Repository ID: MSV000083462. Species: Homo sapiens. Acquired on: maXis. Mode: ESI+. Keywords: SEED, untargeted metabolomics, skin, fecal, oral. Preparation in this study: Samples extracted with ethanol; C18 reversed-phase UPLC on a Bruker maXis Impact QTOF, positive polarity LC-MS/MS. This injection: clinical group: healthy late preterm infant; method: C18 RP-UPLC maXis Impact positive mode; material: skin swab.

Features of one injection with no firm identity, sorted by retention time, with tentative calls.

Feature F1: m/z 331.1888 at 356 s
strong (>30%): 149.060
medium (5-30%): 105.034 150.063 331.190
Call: [M+Na]+ of C18H28O4; best candidate, uncertain: 2-(2-heptoxyethoxy)ethyl benzoate, CCCCCCCOCCOCCOC(=O)c1ccccc1. Estimated probability 0.57.
Peak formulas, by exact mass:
- 331.190 = precursor
- 149.060 = C9H9O2+ (C9H19NaO2 lost)
- 105.034 = C7H5O+
Chance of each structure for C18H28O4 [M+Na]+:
- 2-(2-heptoxyethoxy)ethyl benzoate, CCCCCCCOCCOCCOC(=O)c1ccccc1, p=57%
- something else, p=43%

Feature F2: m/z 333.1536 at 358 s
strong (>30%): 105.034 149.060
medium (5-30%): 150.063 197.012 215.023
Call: Likely Diethylene glycol dibenzoate, O=C(OCCOCCOC(=O)c1ccccc1)c1ccccc1 (C18H18O5, [M+NH4]+). What was isolated is the M+1 isotope of that ion. Estimated probability 0.74.

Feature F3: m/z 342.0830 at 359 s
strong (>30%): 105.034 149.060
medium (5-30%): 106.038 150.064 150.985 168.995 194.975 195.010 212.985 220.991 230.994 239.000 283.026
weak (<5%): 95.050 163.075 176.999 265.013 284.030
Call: Likely calcium adduct ion: CaC17H19N2OCl+. Estimated probability 0.55.

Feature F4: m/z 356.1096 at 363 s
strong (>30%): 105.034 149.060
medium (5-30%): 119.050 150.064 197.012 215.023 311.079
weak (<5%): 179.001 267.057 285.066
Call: Formula candidates: C15H19FN3O4S+ (score 0.46, explains 96%).

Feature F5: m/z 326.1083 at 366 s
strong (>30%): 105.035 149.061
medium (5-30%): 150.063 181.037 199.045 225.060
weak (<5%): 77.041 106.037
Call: Unassigned.

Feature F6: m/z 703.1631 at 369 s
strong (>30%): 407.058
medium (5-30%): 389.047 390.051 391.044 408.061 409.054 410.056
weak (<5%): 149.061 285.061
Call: Formula candidates: C28H35N2O17S+ (score 0.09, explains 100%).

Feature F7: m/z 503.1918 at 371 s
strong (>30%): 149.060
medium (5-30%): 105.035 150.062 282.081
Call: Likely formula C26H30O10 ([M+H]+, ion C26H31O10+). A better scan would help confirm this. Estimated probability 0.73.
Peak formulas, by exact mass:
- 149.060 = C9H9O2+
- 105.035 = C7H5O+
Chance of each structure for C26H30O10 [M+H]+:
- O=C(CCC(=O)OCCOCCOC(=O)c1ccccc1)OCCOCCOC(=O)c1ccccc1 (in silico), p=11%
- something else, p=89%

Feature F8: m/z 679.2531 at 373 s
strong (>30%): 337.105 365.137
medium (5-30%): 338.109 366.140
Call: Likely formula C19H20O5 ([2M+Na]+, ion C38H40NaO10+). This ion alone may not settle the call. Estimated probability 0.75.

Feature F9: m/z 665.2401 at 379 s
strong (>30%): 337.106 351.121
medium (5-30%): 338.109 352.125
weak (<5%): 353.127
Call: Formula candidates: C27H41N2O17+ (score 0.10, explains 100%); C30H42NaO15+ (score 0.08, explains 100%).

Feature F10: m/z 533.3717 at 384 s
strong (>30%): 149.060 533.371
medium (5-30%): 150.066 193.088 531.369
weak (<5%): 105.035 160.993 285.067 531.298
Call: Best ion formula, uncertain: C26H54NaO9+. This ion alone may not settle the call. Estimated probability 0.57.
Peak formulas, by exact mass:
- 193.088 = C11H13O3+
- 160.993 = CH5O9+
- 149.060 = C9H9O2+
- 105.035 = C7H5O+

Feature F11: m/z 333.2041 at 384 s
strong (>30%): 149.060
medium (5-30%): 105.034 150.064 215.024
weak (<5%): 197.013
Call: Best ion formula, uncertain: C20H29O4+. Possibly formed in the source. Estimated probability 0.72.
Peak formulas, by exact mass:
- 149.060 = C9H9O2+ (C11H20O2 lost)
- 105.034 = C7H5O+

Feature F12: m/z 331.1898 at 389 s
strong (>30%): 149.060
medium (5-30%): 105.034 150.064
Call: [M+Na]+ of C18H28O4; best candidate, uncertain: 2-(2-heptoxyethoxy)ethyl benzoate, CCCCCCCOCCOCCOC(=O)c1ccccc1. Estimated probability 0.58.
Peak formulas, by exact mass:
- 149.060 = C9H9O2+ (C9H19NaO2 lost)
- 105.034 = C7H5O+
Chance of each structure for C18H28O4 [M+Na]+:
- 2-(2-heptoxyethoxy)ethyl benzoate, CCCCCCCOCCOCCOC(=O)c1ccccc1, p=58%
- something else, p=42%

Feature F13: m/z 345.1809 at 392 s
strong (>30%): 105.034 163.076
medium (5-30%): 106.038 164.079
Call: [M+Na]+ of C15H31O5P; best candidate, uncertain: butyl 3-dibutoxyphosphorylpropanoate, CCCCOC(=O)CCP(=O)(OCCCC)OCCCC. Class: Organic phosphonic acids and derivatives. This ion alone may not settle the call. Estimated probability 0.67.
Peak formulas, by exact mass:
- 163.076 = C10H11O2+ (C5H20NaO3P lost)
- 105.034 = C7H5O+

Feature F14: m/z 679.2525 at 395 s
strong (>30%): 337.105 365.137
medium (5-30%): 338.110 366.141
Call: Best ion formula, uncertain: C38H40NaO10+. This ion alone may not settle the call. Estimated probability 0.69.

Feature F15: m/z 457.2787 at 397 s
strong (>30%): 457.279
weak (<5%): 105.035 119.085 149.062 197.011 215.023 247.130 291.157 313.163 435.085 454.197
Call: Best ion formula, uncertain: C22H42NaO8+. A better scan would help confirm this.

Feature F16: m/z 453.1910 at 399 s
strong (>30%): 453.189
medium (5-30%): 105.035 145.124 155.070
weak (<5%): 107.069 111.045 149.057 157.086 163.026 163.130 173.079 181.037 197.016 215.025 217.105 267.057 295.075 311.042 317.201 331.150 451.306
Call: Best ion formula, uncertain: C24H30NaO7+. A better scan would help confirm this. Estimated probability 0.69.
Peak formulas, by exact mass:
- 453.189 = precursor
- 331.150 = C17H24NaO5+ (C7H6O2 lost)
- 181.037 = C5H9O7+
- 163.026 = C5H7O6+
- 157.086 = C8H13O3+
- 155.070 = C8H11O3+
- 149.057 = C7H10NaO2+
- 145.124 = C8H17O2+
- 111.045 = C6H7O2+
- 107.069 = C4H11O3+
- 105.035 = C7H5O+
Chance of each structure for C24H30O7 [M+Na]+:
- CC(COCCOCCOCC(C)OC(=O)c1ccccc1)OC(=O)c1ccccc1, p=16%
- something else, p=84%
